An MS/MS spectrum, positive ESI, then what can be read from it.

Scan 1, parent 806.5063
	(588.3185, 100) [C36H43N3NaO3+]
	(370.1304, 58)
	(589.2981, 15)
	(241.0926, 9)
	(371.1337, 5)
Annotation: Likely formula C48H69N3O6 ([M+Na]+, ion C48H69N3NaO6+). Likely class: Benzene and substituted derivatives. A better scan would help confirm this. It comes off at 865 s.
Structure candidates for C48H69N3O6 [M+Na]+, most likely first: Irganox 3114, CC(C)(C)c1cc(Cn2c(=O)n(Cc3cc(C(C)(C)C)c(O)c(C(C)(C)C)c3)c(=O)n(Cc3cc(C(C)(C)C)c(O)c(C(C)(C)C)c3)c2=O)cc(C(C)(C)C)c1O (30%); other (70%)

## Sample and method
Sample origin: Homo sapiens
MS platform: LTQ Velos ETD
Clinical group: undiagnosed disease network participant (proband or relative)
Material: blood plasma
Method: LC-MS/MS lipidomics positive mode
Data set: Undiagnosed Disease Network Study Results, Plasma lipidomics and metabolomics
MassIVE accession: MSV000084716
